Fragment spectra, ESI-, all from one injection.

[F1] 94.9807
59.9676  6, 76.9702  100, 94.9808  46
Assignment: Ion CH3O3S-, likely [M-H]- of CH4O3S; structure open. This scan alone may not settle the call. Eluted at 1145 s. Energy setting: 77.
Chance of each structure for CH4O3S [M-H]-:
  Methanesulfonic acid, CS(=O)(=O)O, p=29%
  C=S(=O)(O)O, p=4%
  not listed, p=67%
Fragment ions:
  94.9808 CH3O3S- precursor
  76.9702 CHO2S- (H2O lost)

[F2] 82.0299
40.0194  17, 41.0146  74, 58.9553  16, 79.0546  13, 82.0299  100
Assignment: Tentative composition C4H4NO-. This scan alone may not settle the call. Eluted at 1147 s. Energy setting: 77.

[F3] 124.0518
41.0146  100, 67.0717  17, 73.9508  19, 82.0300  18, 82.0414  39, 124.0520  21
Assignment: Ion C5H6N3O-, likely [M-H]- of C5H7N3O; structure open. Eluted at 1144 s. Energy setting: 77.
Chance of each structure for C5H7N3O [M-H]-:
  1-(1H-1,2,4-triazol-5-yl)propan-2-one, CC(=O)Cc1ncn[nH]1, p=6%
  N-(1H-pyrazol-3-yl)acetamide, CC(=O)Nc1cc[nH]n1, p=4%
  1-(4H-triazol-5-yl)propan-2-one, CC(=O)CC1=NN=NC1, p=3%
  not listed, p=87%
Fragment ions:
  124.0520 C5H6N3O- precursor
  82.0414 C3H4N3- (C2H2O lost)
  82.0300 C4H4NO- (CH2N2 lost)

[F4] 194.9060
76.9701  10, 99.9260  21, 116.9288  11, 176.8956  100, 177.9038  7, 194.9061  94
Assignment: Reads as inorganic or metal-containing ion. Eluted at 1149 s. Energy setting: 77.

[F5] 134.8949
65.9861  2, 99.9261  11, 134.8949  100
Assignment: Reads as inorganic or metal-containing ion. This scan alone may not settle the call. Eluted at 1145 s. Energy setting: 77.

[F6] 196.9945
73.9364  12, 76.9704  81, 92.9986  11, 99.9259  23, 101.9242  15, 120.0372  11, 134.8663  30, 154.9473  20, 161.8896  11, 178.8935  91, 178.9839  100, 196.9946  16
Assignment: Reads as inorganic or metal-containing ion. The spectrum may be mixed. Eluted at 1143 s. Energy setting: 77.

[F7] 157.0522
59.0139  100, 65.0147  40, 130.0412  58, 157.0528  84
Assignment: Ion C8H5N4-, likely [M-H]- of C8H6N4; structure open. The spectrum may be mixed. Eluted at 1144 s. Energy setting: 77.

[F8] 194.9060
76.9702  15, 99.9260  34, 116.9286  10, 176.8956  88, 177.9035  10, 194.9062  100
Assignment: Reads as inorganic or metal-containing ion. Eluted at 1146 s. Energy setting: 77.

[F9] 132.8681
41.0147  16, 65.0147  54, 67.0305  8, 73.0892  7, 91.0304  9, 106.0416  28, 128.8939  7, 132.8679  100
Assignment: Not annotated. Eluted at 1148 s. Energy setting: 77.

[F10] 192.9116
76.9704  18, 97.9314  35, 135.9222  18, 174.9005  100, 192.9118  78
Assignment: Reads as inorganic or metal-containing ion. This scan alone may not settle the call. Eluted at 1148 s. Energy setting: 77.

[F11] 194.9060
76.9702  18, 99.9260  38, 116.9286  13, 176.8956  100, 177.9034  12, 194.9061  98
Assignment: Reads as inorganic or metal-containing ion. Eluted at 1143 s. Energy setting: 77.

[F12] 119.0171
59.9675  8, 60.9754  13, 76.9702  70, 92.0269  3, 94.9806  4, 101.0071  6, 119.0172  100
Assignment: Tentative composition C4H7O2S-. Class: Sulfonyls. Eluted at 1144 s. Energy setting: 77.
Fragment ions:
  119.0172 C4H7O2S- precursor
  101.0071 C4H5OS- (H2O lost)
  76.9702 CHO2S- (C3H6 lost)
  60.9754 CHOS- (C3H6O lost)

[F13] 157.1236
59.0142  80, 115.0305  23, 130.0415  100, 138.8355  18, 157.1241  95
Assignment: Ion C9H17O2-, likely [M-H]- of C9H18O2; structure open. The spectrum may be mixed. Eluted at 1147 s. Energy setting: 77.

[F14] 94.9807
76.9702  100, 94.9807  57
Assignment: Ion formula CH3O3S-; adduct and structure open. This scan alone may not settle the call. Eluted at 1149 s. Energy setting: 77.
Chance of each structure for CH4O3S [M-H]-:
  Methanesulfonic acid, CS(=O)(=O)O, p=21%
  C=S(=O)(O)O, p=4%
  not listed, p=75%
Fragment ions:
  94.9807 CH3O3S- precursor
  76.9702 CHO2S- (H2O lost)

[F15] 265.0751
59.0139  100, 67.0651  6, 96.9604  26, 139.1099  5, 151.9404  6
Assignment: Ion formula C10H17O6S-; adduct and structure open. This scan alone may not settle the call. Eluted at 1144 s. Energy setting: 77.
Fragment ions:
  96.9604 HO4S-
  59.0139 C2H3O2-

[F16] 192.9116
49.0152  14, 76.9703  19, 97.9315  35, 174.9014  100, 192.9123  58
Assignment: Reads as inorganic or metal-containing ion. This scan alone may not settle the call. Eluted at 1143 s. Energy setting: 77.

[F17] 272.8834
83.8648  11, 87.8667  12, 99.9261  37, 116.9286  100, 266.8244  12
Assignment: Reads as inorganic or metal-containing ion. This scan alone may not settle the call. Eluted at 1143 s. Energy setting: 77.

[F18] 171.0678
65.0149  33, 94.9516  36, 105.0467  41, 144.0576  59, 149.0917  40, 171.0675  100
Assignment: Ion C9H7N4-, likely [M-H]- of C9H8N4; structure open. The spectrum may be mixed. Eluted at 1145 s. Energy setting: 77.
Chance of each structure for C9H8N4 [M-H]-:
  C=C1CC(C)=NC(C#N)=C(C#N)N1, p=14%
  pentane-1,1,5,5-tetracarbonitrile, N#CC(C#N)CCCC(C#N)C#N, p=6%
  2-(2,6-dimethylpyrimidin-4-yl)propanedinitrile, Cc1cc(C(C#N)C#N)nc(C)n1, p=3%
  not listed, p=77%
Fragment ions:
  171.0675 C9H7N4- precursor
  144.0576 C8H6N3- (HCN lost)
  105.0467 C6H5N2- (C3H2N2 lost)
  65.0149 C3HN2-

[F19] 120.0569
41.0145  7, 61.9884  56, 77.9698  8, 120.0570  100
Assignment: Ion formula C6H6N3-; adduct and structure open. This scan alone may not settle the call. Eluted at 1144 s. Energy setting: 77.

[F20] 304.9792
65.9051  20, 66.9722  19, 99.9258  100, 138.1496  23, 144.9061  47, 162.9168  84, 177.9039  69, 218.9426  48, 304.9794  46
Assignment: Reads as inorganic or metal-containing ion. Eluted at 1147 s. Energy setting: 77.

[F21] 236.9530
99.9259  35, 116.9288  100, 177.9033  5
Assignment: Reads as iron adduct ion (FeC5H9O5S-). Eluted at 1146 s. Energy setting: 77.

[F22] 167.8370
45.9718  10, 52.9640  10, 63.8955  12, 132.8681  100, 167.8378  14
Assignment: Reads as inorganic or metal-containing ion. Eluted at 1148 s. Energy setting: 77.

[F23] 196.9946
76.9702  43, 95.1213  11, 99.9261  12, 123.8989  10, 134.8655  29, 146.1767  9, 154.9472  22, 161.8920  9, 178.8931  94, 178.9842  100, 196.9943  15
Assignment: Reads as inorganic or metal-containing ion. The spectrum may be mixed. Eluted at 1148 s. Energy setting: 77.

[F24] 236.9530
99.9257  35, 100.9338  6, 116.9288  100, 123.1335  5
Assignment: Reads as inorganic or metal-containing ion. This scan alone may not settle the call. Eluted at 1150 s. Energy setting: 77.

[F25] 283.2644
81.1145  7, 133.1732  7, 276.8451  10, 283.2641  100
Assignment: Ion formula C18H35O2-; adduct and structure open. Eluted at 1149 s. Energy setting: 77.

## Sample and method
Organism or sample type: Escherichia coli
MS platform: Thermo Orbitrap Exploris 240
Sample: material: bacterial cell pellet; dose: 4x MIC; time: 0 h; strain: clinical isolate
Study: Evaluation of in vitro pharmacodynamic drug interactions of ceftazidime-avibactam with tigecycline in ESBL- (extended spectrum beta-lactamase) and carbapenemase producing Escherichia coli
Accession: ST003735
